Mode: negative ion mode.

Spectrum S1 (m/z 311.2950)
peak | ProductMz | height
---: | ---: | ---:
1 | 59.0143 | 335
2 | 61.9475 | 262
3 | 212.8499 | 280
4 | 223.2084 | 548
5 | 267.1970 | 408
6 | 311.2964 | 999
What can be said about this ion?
Best ion formula, uncertain: C20H39O2-. This scan alone may not settle the call. The spectrum may be mixed. RT = 1149 s Energy setting: 30.

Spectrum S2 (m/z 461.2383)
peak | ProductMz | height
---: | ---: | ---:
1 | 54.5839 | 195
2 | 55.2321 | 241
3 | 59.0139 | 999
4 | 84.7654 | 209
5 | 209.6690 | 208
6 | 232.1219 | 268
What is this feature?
The ion is C22H37O10-. This scan alone may not settle the call. Much of the strong signal is not assigned to this ion. The spectrum may be mixed. RT = 1149 s Energy setting: 30.

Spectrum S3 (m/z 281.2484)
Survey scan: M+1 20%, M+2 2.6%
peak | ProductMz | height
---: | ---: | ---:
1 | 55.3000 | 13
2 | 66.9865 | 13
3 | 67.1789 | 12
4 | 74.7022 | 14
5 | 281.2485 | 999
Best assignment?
Best ion formula, uncertain: C18H33O2-. This scan alone may not settle the call. RT = 1149 s Energy setting: 30.

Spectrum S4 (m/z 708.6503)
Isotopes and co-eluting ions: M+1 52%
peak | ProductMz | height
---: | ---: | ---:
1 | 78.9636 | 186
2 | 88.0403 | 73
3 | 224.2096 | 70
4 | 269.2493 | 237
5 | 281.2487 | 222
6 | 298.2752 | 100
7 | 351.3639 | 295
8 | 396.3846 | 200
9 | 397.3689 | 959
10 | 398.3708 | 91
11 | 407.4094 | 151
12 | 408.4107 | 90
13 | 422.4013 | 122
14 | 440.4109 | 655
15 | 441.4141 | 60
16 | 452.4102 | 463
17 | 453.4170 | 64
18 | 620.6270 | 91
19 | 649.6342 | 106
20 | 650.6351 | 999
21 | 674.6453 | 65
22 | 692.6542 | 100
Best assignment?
The ion is C44H86NO5-. RT = 1149 s Energy setting: 30.
Peak formulas, by exact mass: 88.0403 C3H6NO2- | 269.2493 C17H33O2- | 281.2487 C18H33O2- | 298.2752 C18H36NO2- | 351.3639 C24H47O- | 396.3846 C25H50NO2- | 397.3689 C25H49O3- | 422.4013 C27H52NO2- | 440.4109 C27H54NO3- | 452.4102 C28H54NO3-

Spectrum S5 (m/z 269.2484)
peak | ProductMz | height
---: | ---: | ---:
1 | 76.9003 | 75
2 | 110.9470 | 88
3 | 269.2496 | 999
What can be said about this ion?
Best ion formula, uncertain: C17H33O2-. May be an in-source fragment. The spectrum may be mixed. RT = 1149 s Energy setting: 30.

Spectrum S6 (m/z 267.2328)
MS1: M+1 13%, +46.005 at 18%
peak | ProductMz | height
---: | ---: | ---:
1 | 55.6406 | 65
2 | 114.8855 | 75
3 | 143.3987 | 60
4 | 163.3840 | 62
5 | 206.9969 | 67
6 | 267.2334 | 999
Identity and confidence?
The ion is C17H31O2-. May be an in-source fragment. RT = 1149 s Energy setting: 30.

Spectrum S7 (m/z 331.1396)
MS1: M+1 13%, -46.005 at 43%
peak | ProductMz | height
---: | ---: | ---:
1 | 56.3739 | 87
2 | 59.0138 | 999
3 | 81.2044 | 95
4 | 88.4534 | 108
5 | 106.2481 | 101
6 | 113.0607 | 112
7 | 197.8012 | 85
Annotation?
The ion is C15H23O8-. RT = 1150 s Energy setting: 30.
Peak formulas, by exact mass: 59.0138 C2H3O2- | 113.0607 C6H9O2-

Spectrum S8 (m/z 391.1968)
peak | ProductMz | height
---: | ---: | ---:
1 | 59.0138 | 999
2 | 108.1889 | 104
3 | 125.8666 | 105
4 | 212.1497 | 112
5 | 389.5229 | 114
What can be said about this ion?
Best ion formula, uncertain: C18H31O9-. The spectrum may be mixed. RT = 1150 s Energy setting: 30.
Peak formulas, by exact mass: 59.0138 C2H3O2-

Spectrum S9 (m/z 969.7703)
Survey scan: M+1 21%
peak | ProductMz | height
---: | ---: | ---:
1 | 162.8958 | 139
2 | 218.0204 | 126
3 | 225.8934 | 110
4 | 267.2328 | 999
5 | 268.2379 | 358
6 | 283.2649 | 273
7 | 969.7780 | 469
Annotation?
Best ion formula, uncertain: C56H107NO9P-. Likely class: Glycerophospholipids. The selected precursor is its M+1 isotope peak. RT = 1150 s Energy setting: 30.

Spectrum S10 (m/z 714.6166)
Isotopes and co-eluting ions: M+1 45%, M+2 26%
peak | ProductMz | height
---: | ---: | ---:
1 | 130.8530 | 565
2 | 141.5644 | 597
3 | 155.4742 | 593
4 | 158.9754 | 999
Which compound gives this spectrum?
The ion is C43H85ClNO4-. Another ion of the same compound would help confirm this. Much of the strong signal is not assigned to this ion. RT = 1150 s Energy setting: 30.

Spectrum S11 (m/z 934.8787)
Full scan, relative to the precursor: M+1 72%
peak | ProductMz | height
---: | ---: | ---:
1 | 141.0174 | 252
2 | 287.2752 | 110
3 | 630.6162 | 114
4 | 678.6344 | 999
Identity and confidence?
Best ion formula, uncertain: C59H116NO6-. This scan alone may not settle the call. RT = 1150 s Energy setting: 30.

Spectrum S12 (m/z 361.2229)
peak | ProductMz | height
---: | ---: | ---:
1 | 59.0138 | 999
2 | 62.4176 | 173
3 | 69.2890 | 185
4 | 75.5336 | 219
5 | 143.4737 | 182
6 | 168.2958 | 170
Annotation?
The ion is C18H33O7-. This scan alone may not settle the call. The spectrum may be mixed. RT = 1150 s Energy setting: 30.
Peak formulas, by exact mass: 59.0138 C2H3O2-

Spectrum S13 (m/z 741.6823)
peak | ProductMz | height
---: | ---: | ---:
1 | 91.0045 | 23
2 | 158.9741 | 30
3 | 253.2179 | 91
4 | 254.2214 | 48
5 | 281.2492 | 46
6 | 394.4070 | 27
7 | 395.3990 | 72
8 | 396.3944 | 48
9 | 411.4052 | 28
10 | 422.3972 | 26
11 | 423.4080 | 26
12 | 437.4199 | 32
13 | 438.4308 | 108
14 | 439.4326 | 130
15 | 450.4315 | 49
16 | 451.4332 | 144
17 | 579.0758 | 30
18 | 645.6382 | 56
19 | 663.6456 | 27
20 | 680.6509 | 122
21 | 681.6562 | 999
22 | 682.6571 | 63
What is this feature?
Best ion formula, uncertain: C45H90NO6-. The selected precursor is its M+1 isotope peak. The spectrum may be mixed. RT = 1151 s Energy setting: 30.

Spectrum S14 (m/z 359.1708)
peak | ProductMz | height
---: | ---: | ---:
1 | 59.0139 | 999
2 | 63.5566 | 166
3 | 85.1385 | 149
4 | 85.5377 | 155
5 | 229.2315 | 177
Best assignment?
The ion is C17H27O8-. This scan alone may not settle the call. The spectrum may be mixed. RT = 1151 s Energy setting: 30.
Peak formulas, by exact mass: 59.0139 C2H3O2-

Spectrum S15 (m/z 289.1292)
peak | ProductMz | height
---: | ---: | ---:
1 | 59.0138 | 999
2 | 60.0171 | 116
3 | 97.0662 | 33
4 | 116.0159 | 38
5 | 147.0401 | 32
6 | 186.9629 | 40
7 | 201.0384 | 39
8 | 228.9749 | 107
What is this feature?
Best ion formula, uncertain: C13H21O7-. This scan alone may not settle the call. The spectrum may be mixed. RT = 1151 s Energy setting: 30.
Peak formulas, by exact mass: 59.0138 C2H3O2-

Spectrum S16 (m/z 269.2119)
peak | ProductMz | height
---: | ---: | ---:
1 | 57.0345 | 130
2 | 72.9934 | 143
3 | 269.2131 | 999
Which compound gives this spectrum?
The ion is C16H29O3-. This scan alone may not settle the call. The spectrum may be mixed. RT = 1151 s Energy setting: 30.
Peak formulas, by exact mass: 57.0345 C3H5O- | 72.9934 C2HO3- | 269.2131 precursor

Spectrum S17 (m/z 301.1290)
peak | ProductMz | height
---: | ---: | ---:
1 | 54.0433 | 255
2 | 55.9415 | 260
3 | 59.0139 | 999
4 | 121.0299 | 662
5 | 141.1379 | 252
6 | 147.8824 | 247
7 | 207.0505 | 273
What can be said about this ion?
The ion is C14H21O7-. This scan alone may not settle the call. The spectrum may be mixed. RT = 1151 s Energy setting: 30.
Peak formulas, by exact mass: 59.0139 C2H3O2- | 121.0299 C7H5O2- | 207.0505 C7H11O7-

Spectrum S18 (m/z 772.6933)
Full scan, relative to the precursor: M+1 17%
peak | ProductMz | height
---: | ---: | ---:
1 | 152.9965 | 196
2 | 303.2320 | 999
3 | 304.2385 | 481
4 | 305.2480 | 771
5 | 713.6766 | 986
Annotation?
A weak lead: Cer 44:0;O4, C44H89NO5, [M+CH3COO]-. The selected precursor is its M+2 isotope peak. RT = 1151 s Energy setting: 30.

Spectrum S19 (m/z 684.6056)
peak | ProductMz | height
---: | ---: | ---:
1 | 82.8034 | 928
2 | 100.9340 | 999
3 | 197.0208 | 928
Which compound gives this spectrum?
The ion is C42H83ClNO3-. Another ion of the same compound would help confirm this. Much of the strong signal is not assigned to this ion. The spectrum may be mixed. RT = 1151 s Energy setting: 30.

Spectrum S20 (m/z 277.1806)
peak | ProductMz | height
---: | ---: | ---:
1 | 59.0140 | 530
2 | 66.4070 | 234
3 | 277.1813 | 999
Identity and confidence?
Likely formula C17H26O3 ([M-H]-, ion C17H25O3-). This scan alone may not settle the call. The spectrum may be mixed. RT = 1151 s Energy setting: 30.
Peak formulas, by exact mass: 59.0140 C2H3O2- | 277.1813 precursor

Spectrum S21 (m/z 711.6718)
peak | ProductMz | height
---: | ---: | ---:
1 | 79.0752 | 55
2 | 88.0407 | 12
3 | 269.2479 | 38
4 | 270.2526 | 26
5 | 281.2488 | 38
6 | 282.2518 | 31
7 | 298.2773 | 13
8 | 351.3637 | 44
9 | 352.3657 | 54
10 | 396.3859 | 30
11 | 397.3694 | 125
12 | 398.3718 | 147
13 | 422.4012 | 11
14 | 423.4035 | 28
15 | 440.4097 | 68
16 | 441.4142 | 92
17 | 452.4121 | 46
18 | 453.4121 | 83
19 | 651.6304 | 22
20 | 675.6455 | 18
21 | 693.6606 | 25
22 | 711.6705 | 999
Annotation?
The ion is C44H88NO5-. The selected precursor is its M+1 isotope peak. The spectrum may be mixed. RT = 1151 s Energy setting: 30.

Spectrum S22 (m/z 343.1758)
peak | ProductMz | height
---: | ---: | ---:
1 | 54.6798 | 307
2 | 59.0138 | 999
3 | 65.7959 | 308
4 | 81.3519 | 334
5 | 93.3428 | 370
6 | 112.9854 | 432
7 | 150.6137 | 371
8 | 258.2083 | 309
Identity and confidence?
Best ion formula, uncertain: C17H27O7-. Much of the strong signal is not assigned to this ion. The spectrum may be mixed. RT = 1152 s Energy setting: 30.

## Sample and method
Acquired on: Thermo Orbitrap ID-X Tribrid
Study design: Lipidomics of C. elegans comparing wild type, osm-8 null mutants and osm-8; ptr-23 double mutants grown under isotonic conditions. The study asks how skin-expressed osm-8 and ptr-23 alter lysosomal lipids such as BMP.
Run type: pooled QC
Method: negative mode lipidomics, C18
This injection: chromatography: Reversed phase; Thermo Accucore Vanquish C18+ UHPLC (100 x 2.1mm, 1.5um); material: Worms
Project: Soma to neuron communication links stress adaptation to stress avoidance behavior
